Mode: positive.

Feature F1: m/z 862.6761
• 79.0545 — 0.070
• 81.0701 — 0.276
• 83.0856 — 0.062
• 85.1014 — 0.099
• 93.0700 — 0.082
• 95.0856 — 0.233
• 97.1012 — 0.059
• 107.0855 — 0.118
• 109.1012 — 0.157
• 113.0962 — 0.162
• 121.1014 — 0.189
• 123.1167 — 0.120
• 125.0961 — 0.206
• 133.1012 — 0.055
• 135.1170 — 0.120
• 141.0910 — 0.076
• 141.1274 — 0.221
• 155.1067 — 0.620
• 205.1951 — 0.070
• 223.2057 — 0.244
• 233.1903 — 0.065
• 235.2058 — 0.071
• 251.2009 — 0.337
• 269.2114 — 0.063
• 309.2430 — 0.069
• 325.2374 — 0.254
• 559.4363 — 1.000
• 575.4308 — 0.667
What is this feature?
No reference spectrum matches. No formula scored well. By mass alone: 155.1067 C9H15O2+, 135.1170 C10H15+, 133.1012 C10H13+, 123.1167 C9H15+, 121.1014 C9H13+, 113.0962 C7H13O+, 109.1012 C8H13+, 107.0855 C8H11+, 97.1012 C7H13+, 95.0856 C7H11+, 93.0700 C7H9+, 85.1014 C6H13+, 83.0856 C6H11+, 81.0701 C6H9+, 79.0545 C6H7+. Observed at 643 s.

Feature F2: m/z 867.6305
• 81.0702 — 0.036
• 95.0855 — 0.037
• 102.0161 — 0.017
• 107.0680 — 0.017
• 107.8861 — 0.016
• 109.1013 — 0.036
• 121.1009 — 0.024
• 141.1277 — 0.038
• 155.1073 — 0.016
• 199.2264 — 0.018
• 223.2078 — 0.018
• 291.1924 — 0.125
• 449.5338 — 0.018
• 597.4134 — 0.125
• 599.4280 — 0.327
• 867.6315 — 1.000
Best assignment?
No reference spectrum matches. No formula scored well. By mass alone: 141.1277 C9H17O+, 121.1009 C9H13+, 109.1013 C8H13+, 95.0855 C7H11+, 81.0702 C6H9+. Observed at 643 s.

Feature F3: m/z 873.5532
• 83.9004 — 0.029
• 183.0669 — 0.039
• 289.7131 — 0.040
• 535.2336 — 0.542 <C32H31N4O4+>
• 567.2573 — 0.038
• 594.2590 — 0.136 <C35H36N3O6+>
• 595.2549 — 1.000 <C34H35N4O6+>
• 811.8619 — 0.037
Best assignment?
Ion C54H73N4O6+, likely [M+H]+ of C54H72N4O6; structure open. Class: Tetrapyrroles and derivatives. Observed at 646 s.
Candidates for C54H72N4O6 [M+H]+, with the chance of each: CCC1=C(C)c2cc3[nH]c(cc4nc(c5c6[nH]c(cc1n2)c(C)c6C(=O)C5C(=O)OC)C(CCC(=O)OCC=C(C)CCCC(C)CCCC(C)CCCC(C)C)C4C)c(C)c3C=O, p=0.30; C=CC1=C(C)C2=NC1=CC1=NC(=CC3=C(C)C4=C(O)C(O)(C(=O)OC)C(=C5NC(=C2)CC5CCC(=O)OCC=C(C)CCCC(C)CCCC(C)CCCC(C)C)C4=N3)C(CC)=C1C, p=0.05; something else, p=0.65

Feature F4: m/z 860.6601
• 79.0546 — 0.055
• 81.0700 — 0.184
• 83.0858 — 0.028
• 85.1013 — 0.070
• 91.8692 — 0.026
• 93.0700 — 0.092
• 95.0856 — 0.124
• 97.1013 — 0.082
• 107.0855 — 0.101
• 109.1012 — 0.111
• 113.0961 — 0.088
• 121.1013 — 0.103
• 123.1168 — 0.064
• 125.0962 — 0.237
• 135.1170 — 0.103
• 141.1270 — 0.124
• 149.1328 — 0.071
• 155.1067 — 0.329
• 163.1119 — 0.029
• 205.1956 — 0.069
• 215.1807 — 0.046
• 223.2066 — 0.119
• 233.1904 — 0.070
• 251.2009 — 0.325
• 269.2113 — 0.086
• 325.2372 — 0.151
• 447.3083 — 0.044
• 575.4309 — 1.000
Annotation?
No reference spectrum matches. No formula scored well. By mass alone: 155.1067 C9H15O2+, 149.1328 C11H17+, 135.1170 C10H15+, 125.0962 C8H13O+, 123.1168 C9H15+, 121.1013 C9H13+, 109.1012 C8H13+, 107.0855 C8H11+, 97.1013 C7H13+, 95.0856 C7H11+, 93.0700 C7H9+, 85.1013 C6H13+, 81.0700 C6H9+, 79.0546 C6H7+. Observed at 647 s.

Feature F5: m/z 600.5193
• 79.0547 — 0.047 <C6H7+>
• 81.0701 — 0.274 <C6H9+>
• 83.0856 — 0.171 <C6H11+>
• 85.1013 — 0.164 <C6H13+>
• 91.0543 — 0.052 <C7H7+>
• 93.0699 — 0.088 <C7H9+>
• 95.0855 — 0.408 <C7H11+>
• 97.1015 — 0.117 <C7H13+>
• 109.1012 — 0.322 <C8H13+>
• 111.1166 — 0.052 <C8H15+>
• 121.1016 — 0.113 <C9H13+>
• 123.1170 — 0.113 <C9H15+>
• 133.1012 — 0.069 <C10H13+>
• 135.1170 — 0.078 <C10H15+>
• 137.1323 — 0.068 <C10H17+>
• 147.1167 — 0.072 <C11H15+>
• 161.1327 — 0.048 <C12H17+>
• 217.1951 — 0.135 <C16H25+>
• 235.2066 — 0.141 <C16H27O+>
• 239.2371 — 0.056 <C16H31O+>
• 309.2430 — 0.157 <C19H33O3+>
• 313.2735 — 1.000 <C19H37O3+>
• 319.2250 — 0.067
• 327.2520 — 0.148 <C19H35O4+>
• 451.3757 — 0.154
• 467.3741 — 0.068
• 547.4722 — 0.607 <C35H63O4+>
• 565.4830 — 0.291 <C35H65O5+>
Which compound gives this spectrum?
Ion formula probably C35H70NO6+. Observed at 655 s.

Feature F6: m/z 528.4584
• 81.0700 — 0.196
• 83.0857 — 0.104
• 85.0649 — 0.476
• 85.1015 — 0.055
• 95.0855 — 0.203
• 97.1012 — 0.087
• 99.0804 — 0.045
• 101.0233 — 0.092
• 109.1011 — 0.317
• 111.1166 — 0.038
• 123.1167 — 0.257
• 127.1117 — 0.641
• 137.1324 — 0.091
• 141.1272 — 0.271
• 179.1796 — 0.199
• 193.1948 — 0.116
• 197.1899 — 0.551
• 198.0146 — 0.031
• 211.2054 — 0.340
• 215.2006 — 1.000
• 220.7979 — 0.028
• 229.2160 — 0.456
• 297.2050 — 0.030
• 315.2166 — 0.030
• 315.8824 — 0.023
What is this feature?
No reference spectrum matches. No formula scored well. By mass alone: 137.1324 C10H17+, 123.1167 C9H15+, 109.1011 C8H13+, 101.0233 C4H5O3+, 97.1012 C7H13+, 95.0855 C7H11+, 85.1015 C6H13+, 85.0649 C5H9O+, 83.0857 C6H11+, 81.0700 C6H9+. Observed at 657 s.

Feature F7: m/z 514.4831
• 79.0545 — 0.064 <C6H7+>
• 81.0700 — 0.792 <C6H9+>
• 83.0857 — 0.455 <C6H11+>
• 85.0652 — 0.105 <C5H9O+>
• 85.1013 — 0.116 <C6H13+>
• 89.0598 — 0.332
• 93.0698 — 0.144 <C7H9+>
• 95.0855 — 0.807 <C7H11+>
• 97.1012 — 0.616 <C7H13+>
• 103.0753 — 0.378 <C5H11O2+>
• 107.0856 — 0.168 <C8H11+>
• 109.1012 — 0.632 <C8H13+>
• 111.1169 — 0.294 <C8H15+>
• 121.0859 — 0.435 <C5H13O3+>
• 121.1008 — 0.200 <C9H13+>
• 123.1168 — 0.354 <C9H15+>
• 125.1325 — 0.113 <C9H17+>
• 135.1167 — 0.505 <C10H15+>
• 137.1326 — 0.208 <C10H17+>
• 139.1117 — 0.078 <C9H15O+>
• 149.1326 — 0.386 <C11H17+>
• 151.1482 — 0.089 <C11H19+>
• 163.1488 — 0.144 <C12H19+>
• 179.1792 — 0.058 <C13H23+>
• 359.3669 — 0.611
• 377.3780 — 1.000
• 465.4297 — 0.084 <C30H57O3+>
• 497.4580 — 0.253 <C31H61O4+>
Best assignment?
Ion formula probably C31H64NO4+. Observed at 657 s.

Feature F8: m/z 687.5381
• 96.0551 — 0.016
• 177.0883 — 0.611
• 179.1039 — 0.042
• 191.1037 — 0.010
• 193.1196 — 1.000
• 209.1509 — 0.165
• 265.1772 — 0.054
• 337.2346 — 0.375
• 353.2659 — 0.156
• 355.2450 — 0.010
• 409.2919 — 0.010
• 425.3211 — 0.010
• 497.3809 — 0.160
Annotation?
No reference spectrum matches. Tentative formulas, best first: C37H76NaO9+, score 0.25. Observed at 658 s.

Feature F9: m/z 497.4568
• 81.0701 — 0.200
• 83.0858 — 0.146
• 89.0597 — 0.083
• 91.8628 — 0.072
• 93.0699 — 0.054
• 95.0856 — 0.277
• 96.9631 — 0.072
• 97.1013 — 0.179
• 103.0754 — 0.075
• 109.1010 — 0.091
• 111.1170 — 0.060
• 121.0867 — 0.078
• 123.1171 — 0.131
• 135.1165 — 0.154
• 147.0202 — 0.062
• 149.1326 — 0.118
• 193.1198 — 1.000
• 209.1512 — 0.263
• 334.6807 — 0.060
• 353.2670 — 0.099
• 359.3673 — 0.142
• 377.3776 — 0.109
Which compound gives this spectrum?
Ion formula probably C31H61O4+. Another ion of the same compound would help confirm this. Observed at 659 s.

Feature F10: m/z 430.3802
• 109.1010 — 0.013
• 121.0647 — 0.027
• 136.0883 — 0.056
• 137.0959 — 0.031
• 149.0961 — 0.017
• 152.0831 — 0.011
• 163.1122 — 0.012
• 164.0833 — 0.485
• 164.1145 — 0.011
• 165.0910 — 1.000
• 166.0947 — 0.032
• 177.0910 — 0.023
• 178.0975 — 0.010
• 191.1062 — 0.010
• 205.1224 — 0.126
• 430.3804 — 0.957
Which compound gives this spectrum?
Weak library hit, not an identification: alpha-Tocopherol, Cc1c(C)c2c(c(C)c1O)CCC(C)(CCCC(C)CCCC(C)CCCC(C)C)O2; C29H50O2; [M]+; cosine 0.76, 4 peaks. Tentative formulas, best first: C25H53NO2P+, score 0.08. Observed at 662 s.

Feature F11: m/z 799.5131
• 81.0701 — 0.039
• 129.8620 — 0.041
• 259.0182 — 0.042
• 301.7818 — 0.041
• 463.2520 — 0.055
• 507.2724 — 0.204
• 521.2901 — 0.077 <C33H37N4O2+>
• 523.3048 — 0.100 <C33H39N4O2+>
• 549.3223 — 0.124 <C35H41N4O2+>
• 550.2927 — 0.065 <C36H40NO4+>
• 551.3004 — 0.461 <C34H39N4O3+>
• 577.3170 — 0.618 <C36H41N4O3+>
• 594.3198 — 0.440 <C36H42N4O4+•>
• 595.2333 — 0.048
• 595.3275 — 1.000 <C36H43N4O4+>
• 799.5140 — 0.990 <precursor>
Annotation?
Ion formula probably C51H67N4O4+. Observed at 666 s.
Candidates for C51H66N4O4 [M+H]+, with the chance of each: CCCC1=C(C)C2=NC1=CC1=C(CC)C3=C(O)CC(=C4NC(=C(C)C5=NC(=C2)C(C(C)O)=C5C)C(C)C4CCC(=O)OCC=C(C)CCC=C(C)CCC=C(C)C)C3=N1, p=0.33; CCC1=C2C=C3N=C(C=C4N=C(C=C5NC(=C6CC(O)=C1C6=N2)C(CCC(=O)OCC=C(C)CCC=C(C)CCC=C(C)C)C5C)C(C)=C4C(C)O)C(C)=C3CC(C)C, p=0.17; CC(C)=CCCC(C)=CCCC(C)=CCOC(=O)CCC1C2=C3CC(O)=C4C3=NC(=C4C)C=C3N=C(C=C4N=C(C(C)=C4C(C)O)C(C)=C(N2)C1C)C(C)=C3CC(C)C, p=0.10; something else, p=0.40

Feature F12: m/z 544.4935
• 76.9113 — 0.055
• 83.0856 — 0.499 <C6H11+>
• 85.1013 — 0.056 <C6H13+>
• 97.1012 — 0.530 <C7H13+>
• 101.0233 — 1.000 <C4H5O3+>
• 111.1168 — 0.355 <C8H15+>
• 119.0338 — 0.171 <C4H7O4+>
• 125.1324 — 0.127 <C9H17+>
• 213.2213 — 0.420 <C14H29O+>
• 293.3562 — 0.058
• 311.1062 — 0.056
• 313.2374 — 0.870
• 326.7328 — 0.064
• 389.6594 — 0.063
• 509.4556 — 0.141 <C32H61O4+>
• 513.1852 — 0.063
• 539.9613 — 0.062
Which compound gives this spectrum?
Ion formula probably C32H66NO5+. Observed at 668 s.

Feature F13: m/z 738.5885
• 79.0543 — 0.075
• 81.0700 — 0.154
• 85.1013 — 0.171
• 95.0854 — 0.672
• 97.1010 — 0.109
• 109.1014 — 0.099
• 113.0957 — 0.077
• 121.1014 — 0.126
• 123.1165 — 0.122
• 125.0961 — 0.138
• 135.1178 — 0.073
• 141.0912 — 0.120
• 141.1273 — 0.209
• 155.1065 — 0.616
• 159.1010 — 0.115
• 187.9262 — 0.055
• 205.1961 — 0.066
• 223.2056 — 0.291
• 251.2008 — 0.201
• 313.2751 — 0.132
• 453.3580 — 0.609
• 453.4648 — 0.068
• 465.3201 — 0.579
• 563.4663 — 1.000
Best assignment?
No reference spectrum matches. Tentative formulas, best first: C43H80NO8+, score 0.86. If right, neutral C43H79NO8, [M+H]+. If C43H80NO8+: main product ions: 563.4663 C35H63O5+, 465.3201 C27H45O6+, 453.4648 C30H61O2+, 453.3580 C27H49O5+, 313.2751 C19H37O3+, 251.2008 C16H27O2+, 223.2056 C15H27O+, 205.1961 C15H25+, 159.1010 C8H15O3+, 155.1065 C9H15O2+, 141.1273 C9H17O+, 141.0912 C8H13O2+, 135.1178 C10H15+, 125.0961 C8H13O+, 123.1165 C9H15+, 121.1014 C9H13+, 113.0957 C7H13O+, 109.1014 C8H13+, 97.1010 C7H13+, 95.0854 C7H11+, 85.1013 C6H13+, 81.0700 C6H9+, 79.0543 C6H7+. Observed at 669 s.

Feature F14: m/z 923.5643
• 152.1967 — 0.033
• 319.2474 — 0.034
• 322.4016 — 0.037
• 330.9136 — 0.034
• 358.3156 — 0.035
• 537.2251 — 1.000
• 581.2112 — 0.042
• 613.2405 — 0.097 <C35H34N4NaO5+>
• 645.2701 — 0.321
• 923.5623 — 0.198 <precursor>
What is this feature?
Ion C56H76N4NaO6+, likely [M+Na]+ of C56H76N4O6; structure open. Another ion of the same compound would help confirm this. Observed at 684 s.

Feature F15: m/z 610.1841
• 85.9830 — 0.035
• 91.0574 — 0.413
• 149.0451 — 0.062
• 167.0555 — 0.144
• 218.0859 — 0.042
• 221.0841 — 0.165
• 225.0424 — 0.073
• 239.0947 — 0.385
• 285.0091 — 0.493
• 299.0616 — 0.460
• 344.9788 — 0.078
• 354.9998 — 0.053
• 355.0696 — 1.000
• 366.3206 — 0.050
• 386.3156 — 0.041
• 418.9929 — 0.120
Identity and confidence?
Reads as siloxane background ion. Observed at 694 s.

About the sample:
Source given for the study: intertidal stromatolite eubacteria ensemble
Acquired on: Q Exactive
Study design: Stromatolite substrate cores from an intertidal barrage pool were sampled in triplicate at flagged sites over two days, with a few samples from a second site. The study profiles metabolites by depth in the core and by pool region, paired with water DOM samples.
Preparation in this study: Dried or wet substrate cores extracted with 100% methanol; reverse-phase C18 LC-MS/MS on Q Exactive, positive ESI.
Material: stromatolite substrate core
Core depth: top
Method: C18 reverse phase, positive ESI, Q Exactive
Extract: methanol (100%)
Study: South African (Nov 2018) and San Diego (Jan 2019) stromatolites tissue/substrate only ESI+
